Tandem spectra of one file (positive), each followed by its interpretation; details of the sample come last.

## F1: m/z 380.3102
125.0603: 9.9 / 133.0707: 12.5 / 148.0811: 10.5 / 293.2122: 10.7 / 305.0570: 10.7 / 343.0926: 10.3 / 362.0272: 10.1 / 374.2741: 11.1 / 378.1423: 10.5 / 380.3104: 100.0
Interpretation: Ion formula probably C21H43NNaO3+. This ion alone may not settle the call. Elutes at 4.8 min.

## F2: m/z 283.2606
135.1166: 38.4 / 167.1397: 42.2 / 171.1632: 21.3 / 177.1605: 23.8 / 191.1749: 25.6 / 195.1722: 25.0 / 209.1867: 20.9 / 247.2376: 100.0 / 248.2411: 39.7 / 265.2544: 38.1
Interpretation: Ion formula probably C18H35O2+. Much of the strong signal is not assigned to this ion. Elutes at 6.5 min.

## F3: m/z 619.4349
109.0338: 4.3 / 135.1127: 4.8 / 387.4007: 6.6 C28H51+ / 405.4089: 11.0 / 423.4112: 6.7 / 441.4200: 10.5 / 459.4401: 32.5 C28H59O4+ (C3H5NaO6 lost) / 460.4314: 12.5 / 600.9222: 4.1 / 619.4375: 100.0 C31H64NaO10+ (precursor)
Interpretation: Ion formula probably C31H64NaO10+. This ion alone may not settle the call. Elutes at 6.6 min.

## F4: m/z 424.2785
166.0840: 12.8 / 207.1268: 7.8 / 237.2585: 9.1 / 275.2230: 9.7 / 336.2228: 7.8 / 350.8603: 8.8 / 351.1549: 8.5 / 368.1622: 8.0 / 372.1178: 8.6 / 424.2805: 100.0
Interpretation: Ion formula probably C25H39NNaO3+. This ion alone may not settle the call. Elutes at 7.8 min.

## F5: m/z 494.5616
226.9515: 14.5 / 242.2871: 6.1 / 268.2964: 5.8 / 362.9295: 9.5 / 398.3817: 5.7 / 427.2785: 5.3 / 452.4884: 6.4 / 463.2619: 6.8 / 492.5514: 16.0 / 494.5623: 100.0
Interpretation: Ion formula probably C34H72N+. A better scan would help confirm this. Elutes at 10.5 min.

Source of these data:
Species: Cyanobacteria
Instrument: maXis
Preparation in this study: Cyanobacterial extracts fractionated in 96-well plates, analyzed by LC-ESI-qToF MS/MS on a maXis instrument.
This injection: method: LC-ESI-qToF MS/MS, maXis
Data set: Cyanobacteria
